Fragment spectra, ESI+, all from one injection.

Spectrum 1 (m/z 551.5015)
HIGH [20-100%] | 95.085 [C7H11+] 97.101 [C7H13+] 109.101 [C8H13+] 123.117 [C9H15+] 239.237 [C16H31O+] 551.503 [C35H67O4+ precursor]
MID [5-20%] | 96.089 110.104 111.117 [C8H15+] 124.120 125.132 [C9H17+] 137.132 [C10H17+] 151.148 [C11H19+] 165.163 [C12H21+] 221.226 [C16H29+] 240.240
ID: The ion is C35H67O4+. Confidence 1.00. RT 60.6 min.

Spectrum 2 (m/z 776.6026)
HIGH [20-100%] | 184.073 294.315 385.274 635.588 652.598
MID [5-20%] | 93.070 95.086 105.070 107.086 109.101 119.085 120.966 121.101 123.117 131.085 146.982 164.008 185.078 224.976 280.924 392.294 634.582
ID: Precursor loses C2H8NO4P to 635.588. Small ions: 131.085 C10H11+, 123.117 C9H15+, 121.101 C9H13+, 119.085 C9H11+, 109.101 C8H13+, 107.086 C8H11+, 105.070 C8H9+, 95.086 C7H11+, 93.070 C7H9+. No formula scored well. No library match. RT 60.6 min.

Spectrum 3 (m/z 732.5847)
HIGH [20-100%] | 184.073 [C5H15NO4P+] 340.292 591.571 [C39H75O3+]
MID [5-20%] | 185.077 339.289 [C21H39O3+] 341.295 393.295
LOW [0-5%] | 368.324
ID: Tentative composition C41H83NO7P+. Class: Glycerophospholipids. Confidence 0.81. RT 60.6 min.

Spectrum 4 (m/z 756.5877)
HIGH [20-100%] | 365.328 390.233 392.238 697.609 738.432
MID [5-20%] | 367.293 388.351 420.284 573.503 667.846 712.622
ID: The ion is C43H83NO7P+. This scan alone may not settle the call. RT 60.7 min.

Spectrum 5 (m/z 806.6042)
HIGH [20-100%] | 184.073 [C5H15NO4P+] 415.320 [C27H43O3+]
MID [5-20%] | 294.315 [C20H40N+] 387.289 [C25H39O3+] 392.292 [C20H43NO4P+]
LOW [0-5%] | 93.070 [C7H9+] 95.085 [C7H11+]
ID: Tentative composition C47H85NO7P+. Confidence 0.69. RT 60.7 min.

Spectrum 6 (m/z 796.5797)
HIGH [20-100%] | 120.966 164.008 [C2H8NNaO4P+] 633.581 [C41H77O4+] 655.563 [C41H76NaO4+]
MID [5-20%] | 95.086 [C7H11+] 97.101 [C7H13+] 109.101 [C8H13+] 123.117 [C9H15+] 145.997 [C2H6NNaO3P+] 184.073 293.284 [C20H37O+] 469.268 [C23H43NaO6P+]
LOW [0-5%] | 111.117 [C8H15+] 443.252 [C21H41NaO6P+] 461.263 [C21H43NaO7P+]
ID: Tentative composition C43H84NNaO8P+. Class: Glycerophospholipids. Confidence 0.71. RT 60.7 min.

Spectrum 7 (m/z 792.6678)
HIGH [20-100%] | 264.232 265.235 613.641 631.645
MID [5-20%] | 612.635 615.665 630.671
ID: The ion is C48H90NO7+. This scan alone may not settle the call. RT 60.8 min.

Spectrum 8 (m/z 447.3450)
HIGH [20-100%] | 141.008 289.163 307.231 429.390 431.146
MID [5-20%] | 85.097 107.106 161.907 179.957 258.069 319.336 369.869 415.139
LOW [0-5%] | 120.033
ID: Tentative composition C28H47O4+. Much of the strong signal is not assigned to this ion. RT 60.8 min.

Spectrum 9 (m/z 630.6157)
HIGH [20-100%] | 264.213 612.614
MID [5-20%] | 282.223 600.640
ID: The ion is C42H80NO2+. This scan alone may not settle the call. RT 60.8 min.

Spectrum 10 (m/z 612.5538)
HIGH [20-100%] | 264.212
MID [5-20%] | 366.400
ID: Tentative composition C37H74NO5+. This scan alone may not settle the call. Much of the strong signal is not assigned to this ion. RT 60.8 min.

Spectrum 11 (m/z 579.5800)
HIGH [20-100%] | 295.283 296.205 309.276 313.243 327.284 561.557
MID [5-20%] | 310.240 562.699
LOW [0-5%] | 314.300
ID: The ion is C37H75N2O2+. This scan alone may not settle the call. RT 60.8 min.

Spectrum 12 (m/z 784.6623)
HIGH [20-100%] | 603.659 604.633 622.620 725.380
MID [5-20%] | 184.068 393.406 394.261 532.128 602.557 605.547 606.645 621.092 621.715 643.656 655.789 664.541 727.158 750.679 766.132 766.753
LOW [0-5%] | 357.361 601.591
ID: The ion is C46H90NO8+. This scan alone may not settle the call. RT 60.8 min.

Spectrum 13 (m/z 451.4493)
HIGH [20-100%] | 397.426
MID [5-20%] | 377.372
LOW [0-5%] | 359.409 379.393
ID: Tentative composition C30H59O2+. Another ion of the same compound would help confirm this. Much of the strong signal is not assigned to this ion. RT 60.9 min.

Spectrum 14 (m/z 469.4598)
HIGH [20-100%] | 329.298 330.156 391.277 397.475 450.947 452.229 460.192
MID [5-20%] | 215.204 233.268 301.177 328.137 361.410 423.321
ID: Tentative composition C30H61O3+. This scan alone may not settle the call. RT 60.9 min.

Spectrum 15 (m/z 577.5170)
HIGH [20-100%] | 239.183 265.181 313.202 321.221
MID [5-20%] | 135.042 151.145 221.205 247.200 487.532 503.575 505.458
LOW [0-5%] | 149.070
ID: Tentative composition C37H69O4+. This scan alone may not settle the call. RT 60.9 min.

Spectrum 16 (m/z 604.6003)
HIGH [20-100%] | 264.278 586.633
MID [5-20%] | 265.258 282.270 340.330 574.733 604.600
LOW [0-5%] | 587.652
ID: The ion is C40H78NO2+. This scan alone may not settle the call. Much of the strong signal is not assigned to this ion. RT 61.0 min.

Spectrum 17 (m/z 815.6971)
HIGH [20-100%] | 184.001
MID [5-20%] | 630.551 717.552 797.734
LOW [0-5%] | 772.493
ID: Tentative composition C47H96N2O6P+. This scan alone may not settle the call. RT 61.0 min.

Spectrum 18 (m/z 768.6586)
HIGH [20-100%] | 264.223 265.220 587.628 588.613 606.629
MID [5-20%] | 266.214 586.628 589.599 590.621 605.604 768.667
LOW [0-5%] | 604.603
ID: Tentative composition C46H88NO7+. The selected precursor is its M+2 isotope peak. RT 61.0 min.

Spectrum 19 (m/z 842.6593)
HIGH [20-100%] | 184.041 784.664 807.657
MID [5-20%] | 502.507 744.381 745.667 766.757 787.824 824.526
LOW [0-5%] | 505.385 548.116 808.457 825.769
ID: The ion is C48H93NO8P+. This scan alone may not settle the call. RT 61.1 min.

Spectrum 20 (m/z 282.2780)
HIGH [20-100%] | 247.242 [C18H31+] 265.252 [C18H33O+] 282.279 [C18H36NO+ precursor]
MID [5-20%] | 95.086 [C7H11+] 97.101 [C7H13+] 100.076 [C5H10NO+] 109.101 [C8H13+] 111.080 [C7H11O+] 111.117 [C8H15+] 114.091 [C6H12NO+] 121.101 [C9H13+] 123.117 [C9H15+] 128.107 [C7H14NO+] 135.117 [C10H15+] 139.112 [C9H15O+] 142.122 [C8H16NO+] 149.132 [C11H17+] 163.148 177.164
LOW [0-5%] | 97.065 [C6H9O+] 125.096 [C8H13O+] 156.138 [C9H18NO+]
ID: A weak lead: FA 18:1 amide, C18H35NO, [M+H]+. Confidence 0.51. RT 61.1 min.

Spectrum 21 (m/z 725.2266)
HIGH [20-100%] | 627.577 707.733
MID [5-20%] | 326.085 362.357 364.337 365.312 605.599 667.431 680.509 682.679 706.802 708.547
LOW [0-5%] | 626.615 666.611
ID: Tentative composition C33H41O18+. This scan alone may not settle the call. Much of the strong signal is not assigned to this ion. RT 61.1 min.

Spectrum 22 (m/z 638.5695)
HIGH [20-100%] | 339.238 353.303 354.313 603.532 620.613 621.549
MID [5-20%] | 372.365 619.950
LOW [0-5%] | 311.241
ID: Tentative composition C39H76NO5+. RT 61.2 min.

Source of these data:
Organism: Mus musculus
Acquired on: LTQ Orbitrap Velos
This injection: extract: MPLEx chloroform/methanol, lipid phase; treatment: wild-type West Nile virus; method: LC-MS/MS lipidomics, positive mode, C18 150 mm; time: 1 days; strain: C57BL/6J; material: brain cortex
Dataset: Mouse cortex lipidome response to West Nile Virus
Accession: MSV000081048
